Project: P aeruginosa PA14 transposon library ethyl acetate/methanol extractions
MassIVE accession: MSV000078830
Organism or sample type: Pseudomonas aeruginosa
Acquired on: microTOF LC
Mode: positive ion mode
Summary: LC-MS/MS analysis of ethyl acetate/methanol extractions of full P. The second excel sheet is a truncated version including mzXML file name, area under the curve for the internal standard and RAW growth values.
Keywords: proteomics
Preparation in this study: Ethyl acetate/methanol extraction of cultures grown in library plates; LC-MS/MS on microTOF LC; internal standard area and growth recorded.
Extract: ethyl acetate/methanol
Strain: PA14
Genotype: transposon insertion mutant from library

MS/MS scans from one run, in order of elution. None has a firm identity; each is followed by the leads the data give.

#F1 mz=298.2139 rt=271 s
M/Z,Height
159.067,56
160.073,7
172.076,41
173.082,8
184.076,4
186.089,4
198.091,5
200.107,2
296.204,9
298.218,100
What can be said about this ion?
[M+H]+ of C20H27NO; a weak lead is CCCCCCCCC=CCc1cc(=O)c2ccccc2[nH]1 or something close to it. Likely class: Quinolines and derivatives.
Candidates for C20H27NO [M+H]+, with the chance of each: CCCCCCCCC=CCc1cc(=O)c2ccccc2[nH]1: 52% | 2-[(E)-dec-1-enyl]-1-methylquinolin-4-one, CCCCCCCCC=Cc1cc(=O)c2ccccc2n1C: 6% | 2-octyl-1-prop-1-enylquinolin-4-one, CC=Cn1c(CCCCCCCC)cc(=O)c2ccccc21: 4% | something else: 38%
Peak formulas, by exact mass: 172.076 C11H10NO+ | 184.076 C12H10NO+ | 198.091 C13H12NO+ | 298.218 C20H28NO+ (precursor)

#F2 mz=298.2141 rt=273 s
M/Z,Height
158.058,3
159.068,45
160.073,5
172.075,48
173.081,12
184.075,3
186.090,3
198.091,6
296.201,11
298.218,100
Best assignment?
[M+H]+ of C20H27NO; a weak lead is CCCCCCCCC=CCc1cc(=O)c2ccccc2[nH]1 or something close to it. Likely class: Quinolines and derivatives.
Candidates for C20H27NO [M+H]+, with the chance of each: CCCCCCCCC=CCc1cc(=O)c2ccccc2[nH]1: 52% | 2-[(E)-dec-1-enyl]-1-methylquinolin-4-one, CCCCCCCCC=Cc1cc(=O)c2ccccc2n1C: 6% | 2-octyl-1-prop-1-enylquinolin-4-one, CC=Cn1c(CCCCCCCC)cc(=O)c2ccccc21: 4% | something else: 38%
Peak formulas, by exact mass: 158.058 C10H8NO+ | 172.075 C11H10NO+ | 184.075 C12H10NO+ | 186.090 C12H12NO+ | 198.091 C13H12NO+ | 298.218 C20H28NO+ (precursor)

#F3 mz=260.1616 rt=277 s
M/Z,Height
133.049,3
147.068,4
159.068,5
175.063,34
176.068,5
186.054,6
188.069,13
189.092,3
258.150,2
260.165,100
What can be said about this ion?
Likely formula C16H21NO2 ([M+H]+, ion C16H22NO2+).
Candidates for C16H21NO2 [M+H]+, with the chance of each: 2-heptyl-3-hydroxy-4(1H)-Quinolone, CCCCCCCc1nc2ccccc2c(O)c1O: 24% | something else: 76%
Peak formulas, by exact mass: 188.069 C11H10NO2+ | 189.092 C12H13O2+ | 260.165 C16H22NO2+ (precursor)

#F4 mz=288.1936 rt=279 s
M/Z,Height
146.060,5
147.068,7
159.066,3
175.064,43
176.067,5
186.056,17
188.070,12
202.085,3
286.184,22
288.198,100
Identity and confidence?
Ion formula probably C18H26NO2+.
Peak formulas, by exact mass: 146.060 C9H8NO+ | 188.070 C11H10NO2+ | 202.085 C12H12NO2+ | 288.198 C18H26NO2+ (precursor)

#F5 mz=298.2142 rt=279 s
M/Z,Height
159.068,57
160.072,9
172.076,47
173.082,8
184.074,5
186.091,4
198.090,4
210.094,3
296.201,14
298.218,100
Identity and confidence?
[M+H]+ of C20H27NO; a weak lead is CCCCCCCCC=CCc1cc(=O)c2ccccc2[nH]1 or something close to it. Likely class: Quinolines and derivatives.
Candidates for C20H27NO [M+H]+, with the chance of each: CCCCCCCCC=CCc1cc(=O)c2ccccc2[nH]1: 52% | 2-[(E)-dec-1-enyl]-1-methylquinolin-4-one, CCCCCCCCC=Cc1cc(=O)c2ccccc2n1C: 6% | 2-octyl-1-prop-1-enylquinolin-4-one, CC=Cn1c(CCCCCCCC)cc(=O)c2ccccc21: 4% | something else: 38%
Peak formulas, by exact mass: 172.076 C11H10NO+ | 184.074 C12H10NO+ | 186.091 C12H12NO+ | 198.090 C13H12NO+ | 298.218 C20H28NO+ (precursor)

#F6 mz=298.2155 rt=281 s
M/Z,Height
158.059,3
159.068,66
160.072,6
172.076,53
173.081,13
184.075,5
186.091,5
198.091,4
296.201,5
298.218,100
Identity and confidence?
[M+H]+ of C20H27NO; a weak lead is CCCCCCCCC=CCc1cc(=O)c2ccccc2[nH]1 or something close to it. Likely class: Quinolines and derivatives.
Candidates for C20H27NO [M+H]+, with the chance of each: CCCCCCCCC=CCc1cc(=O)c2ccccc2[nH]1: 53% | 2-[(E)-dec-1-enyl]-1-methylquinolin-4-one, CCCCCCCCC=Cc1cc(=O)c2ccccc2n1C: 6% | 2-octyl-1-prop-1-enylquinolin-4-one, CC=Cn1c(CCCCCCCC)cc(=O)c2ccccc21: 4% | something else: 37%
Peak formulas, by exact mass: 158.059 C10H8NO+ | 172.076 C11H10NO+ | 184.075 C12H10NO+ | 186.091 C12H12NO+ | 198.091 C13H12NO+ | 298.218 C20H28NO+ (precursor)

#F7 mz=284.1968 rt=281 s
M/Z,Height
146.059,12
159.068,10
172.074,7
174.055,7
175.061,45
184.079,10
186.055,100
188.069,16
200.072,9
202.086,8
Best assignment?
Likely calcium adduct ion: CaC13H30N3O+.

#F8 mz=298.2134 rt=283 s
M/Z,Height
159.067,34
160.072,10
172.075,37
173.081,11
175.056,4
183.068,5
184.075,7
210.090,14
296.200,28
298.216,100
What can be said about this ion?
Likely formula C20H27NO ([M+H]+, ion C20H28NO+). Likely class: Quinolines and derivatives.
Candidates for C20H27NO [M+H]+, with the chance of each: 2-undec-3-enyl-1H-quinolin-4-one, CCCCCCCC=CCCc1cc(=O)c2ccccc2[nH]1: 30% | 3-ethyl-2-non-1-enyl-1H-quinolin-4-one, CCCCCCCC=Cc1[nH]c2ccccc2c(=O)c1CC: 7% | 4-heptyl-2,3,4,10-tetrahydro-1H-acridin-9-one, CCCCCCCC1CCCc2c1[nH]c1ccccc1c2=O: 4% | something else: 59%
Peak formulas, by exact mass: 172.075 C11H10NO+ | 184.075 C12H10NO+ | 298.216 C20H28NO+ (precursor)

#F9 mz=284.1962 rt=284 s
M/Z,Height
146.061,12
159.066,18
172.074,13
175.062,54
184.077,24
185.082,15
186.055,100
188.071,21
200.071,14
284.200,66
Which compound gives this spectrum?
Likely calcium adduct ion: CaC13H30N3O+.

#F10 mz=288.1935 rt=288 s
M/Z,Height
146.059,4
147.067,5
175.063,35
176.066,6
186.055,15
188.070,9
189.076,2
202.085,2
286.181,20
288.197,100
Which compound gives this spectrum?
Ion formula probably C18H26NO2+.
Peak formulas, by exact mass: 146.059 C9H8NO+ | 188.070 C11H10NO2+ | 202.085 C12H12NO2+ | 288.197 C18H26NO2+ (precursor)

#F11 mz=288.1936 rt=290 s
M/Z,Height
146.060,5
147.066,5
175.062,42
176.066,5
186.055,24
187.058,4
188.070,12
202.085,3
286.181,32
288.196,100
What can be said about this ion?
Ion formula probably C18H26NO2+.

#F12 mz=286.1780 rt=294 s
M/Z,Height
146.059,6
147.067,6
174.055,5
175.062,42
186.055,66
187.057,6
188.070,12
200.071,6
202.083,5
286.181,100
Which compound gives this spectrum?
Likely calcium adduct ion: CaC15H29NNa+.

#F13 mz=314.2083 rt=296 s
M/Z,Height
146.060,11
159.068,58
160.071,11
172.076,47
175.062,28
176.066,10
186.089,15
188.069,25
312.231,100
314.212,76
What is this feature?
Likely formula C20H27NO2 ([M+H]+, ion C20H28NO2+). Likely class: Quinolines and derivatives.
Candidates for C20H27NO2 [M+H]+, with the chance of each: 1-hydroxy-2-[(Z)-undec-4-enyl]quinolin-4-one, CCCCCCC=CCCCc1cc(=O)c2ccccc2n1O: 30% | something else: 70%
Peak formulas, by exact mass: 146.060 C9H8NO+ | 172.076 C11H10NO+ | 188.069 C11H10NO2+ | 314.212 C20H28NO2+ (precursor)

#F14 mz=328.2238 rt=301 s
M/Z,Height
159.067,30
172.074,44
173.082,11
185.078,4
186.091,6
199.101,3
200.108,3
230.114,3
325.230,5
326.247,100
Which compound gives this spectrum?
Likely formula C21H29NO2 ([M+H]+, ion C21H30NO2+).

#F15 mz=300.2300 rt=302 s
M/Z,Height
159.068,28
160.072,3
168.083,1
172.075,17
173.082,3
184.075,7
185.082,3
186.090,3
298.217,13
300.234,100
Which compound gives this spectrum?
[M+H]+ of C20H29NO; a weak lead is 2-Undecyl-4(1H)-quinolinone, CCCCCCCCCCCc1cc(=O)c2ccccc2[nH]1 or something close to it. Likely class: Quinolines and derivatives.
Candidates for C20H29NO [M+H]+, with the chance of each: 2-Undecyl-4(1H)-quinolinone, CCCCCCCCCCCc1cc(=O)c2ccccc2[nH]1: 68% | something else: 32%
Peak formulas, by exact mass: 172.075 C11H10NO+ | 186.090 C12H12NO+ | 300.234 C20H30NO+ (precursor)

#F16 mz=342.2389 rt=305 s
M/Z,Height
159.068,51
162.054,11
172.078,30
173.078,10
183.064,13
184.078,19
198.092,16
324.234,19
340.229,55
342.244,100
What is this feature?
Likely formula C22H31NO2 ([M+H]+, ion C22H32NO2+).

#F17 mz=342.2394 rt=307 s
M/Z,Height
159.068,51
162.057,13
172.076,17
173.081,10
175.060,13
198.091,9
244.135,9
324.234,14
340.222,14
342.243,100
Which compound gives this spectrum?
Ion formula probably C22H32NO2+.
Peak formulas, by exact mass: 172.076 C11H10NO+ | 198.091 C13H12NO+ | 244.135 C15H18NO2+ | 324.234 C22H30NO+ | 342.243 C22H32NO2+ (precursor)

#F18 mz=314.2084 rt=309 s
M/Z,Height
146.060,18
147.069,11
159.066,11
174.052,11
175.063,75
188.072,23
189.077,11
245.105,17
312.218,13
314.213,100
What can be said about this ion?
Likely magnesium adduct ion: MgC16H33NOCl+.

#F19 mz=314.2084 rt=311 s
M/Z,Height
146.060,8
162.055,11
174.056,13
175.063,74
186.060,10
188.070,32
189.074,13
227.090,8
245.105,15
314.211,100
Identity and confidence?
Likely magnesium adduct ion: MgC16H33NOCl+.

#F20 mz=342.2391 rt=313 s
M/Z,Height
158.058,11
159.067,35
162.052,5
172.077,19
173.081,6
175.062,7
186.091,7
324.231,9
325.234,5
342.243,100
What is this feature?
Ion formula probably C22H32NO2+.
Peak formulas, by exact mass: 172.077 C11H10NO+ | 186.091 C12H12NO+ | 324.231 C22H30NO+ | 342.243 C22H32NO2+ (precursor)

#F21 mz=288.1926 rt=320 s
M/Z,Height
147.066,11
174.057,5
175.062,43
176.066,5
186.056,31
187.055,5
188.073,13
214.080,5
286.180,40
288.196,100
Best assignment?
Composition C18H26NO2+; not identified further.

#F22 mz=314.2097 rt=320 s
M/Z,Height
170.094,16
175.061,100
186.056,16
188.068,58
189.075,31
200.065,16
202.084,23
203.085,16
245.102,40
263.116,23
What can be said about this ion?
Ion formula probably C20H28NO2+.

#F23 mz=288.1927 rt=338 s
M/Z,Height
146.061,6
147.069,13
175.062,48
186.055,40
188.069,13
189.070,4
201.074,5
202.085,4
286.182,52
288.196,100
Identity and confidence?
Composition C18H26NO2+; not identified further.

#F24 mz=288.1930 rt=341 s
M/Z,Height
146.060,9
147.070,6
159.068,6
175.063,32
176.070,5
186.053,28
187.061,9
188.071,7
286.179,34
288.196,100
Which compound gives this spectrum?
Composition C18H26NO2+; not identified further.

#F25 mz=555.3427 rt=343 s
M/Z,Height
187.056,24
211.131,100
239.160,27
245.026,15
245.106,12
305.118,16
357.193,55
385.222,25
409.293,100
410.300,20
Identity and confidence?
Ion formula probably C28H50NaO9+. What was isolated is the M+2 isotope of that ion.

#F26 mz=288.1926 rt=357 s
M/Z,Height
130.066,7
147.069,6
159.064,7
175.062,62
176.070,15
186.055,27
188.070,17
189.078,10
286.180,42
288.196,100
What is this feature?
Ion formula probably C18H26NO2+.
Peak formulas, by exact mass: 130.066 C9H8N+ | 176.070 C10H10NO2+ | 188.070 C11H10NO2+ | 288.196 C18H26NO2+ (precursor)

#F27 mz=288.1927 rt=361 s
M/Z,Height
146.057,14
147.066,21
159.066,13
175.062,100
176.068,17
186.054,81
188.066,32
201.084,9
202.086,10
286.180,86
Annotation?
Composition C18H26NO2+; not identified further.

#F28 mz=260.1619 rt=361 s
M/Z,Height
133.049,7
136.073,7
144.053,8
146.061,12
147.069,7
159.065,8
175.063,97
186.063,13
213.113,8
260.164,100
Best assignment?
[M+H]+ of C16H21NO2; best candidate, uncertain: 2-heptyl-3-hydroxy-4(1H)-Quinolone, CCCCCCCc1nc2ccccc2c(O)c1O.
Candidates for C16H21NO2 [M+H]+, with the chance of each: 2-heptyl-3-hydroxy-4(1H)-Quinolone, CCCCCCCc1nc2ccccc2c(O)c1O: 51% | something else: 49%
Peak formulas, by exact mass: 146.061 C9H8NO+ | 260.164 C16H22NO2+ (precursor)

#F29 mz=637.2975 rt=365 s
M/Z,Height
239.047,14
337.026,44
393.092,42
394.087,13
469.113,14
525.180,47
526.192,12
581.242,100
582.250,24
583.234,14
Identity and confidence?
[M+Na]+ of C23H46N6O13; probably Neomycin, NCC1OC(OC2C(CO)OC(OC3C(O)C(N)CC(N)C3OC3OC(CN)C(O)C(O)C3N)C2O)C(N)C(O)C1O or a near isomer. This scan alone may not settle the call.
Candidates for C23H46N6O13 [M+Na]+, with the chance of each: Neomycin, NCC1OC(OC2C(CO)OC(OC3C(O)C(N)CC(N)C3OC3OC(CN)C(O)C(O)C3N)C2O)C(N)C(O)C1O: 42% | something else: 58%
Peak formulas, by exact mass: 469.113 C11H22N6NaO13+ | 525.180 C15H30N6NaO13+ | 526.192 C16H33N5NaO13+ | 581.242 C19H38N6NaO13+

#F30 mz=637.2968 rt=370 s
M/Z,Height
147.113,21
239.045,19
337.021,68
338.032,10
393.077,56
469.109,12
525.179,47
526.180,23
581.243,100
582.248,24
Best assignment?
[M+Na]+ of C23H46N6O13; probably Neomycin, NCC1OC(OC2C(CO)OC(OC3C(O)C(N)CC(N)C3OC3OC(CN)C(O)C(O)C3N)C2O)C(N)C(O)C1O or a near isomer. This scan alone may not settle the call.
Candidates for C23H46N6O13 [M+Na]+, with the chance of each: Neomycin, NCC1OC(OC2C(CO)OC(OC3C(O)C(N)CC(N)C3OC3OC(CN)C(O)C(O)C3N)C2O)C(N)C(O)C1O: 42% | something else: 58%
Peak formulas, by exact mass: 393.077 C11H18N2NaO12+ | 469.109 C11H22N6NaO13+ | 525.179 C15H30N6NaO13+ | 581.243 C19H38N6NaO13+
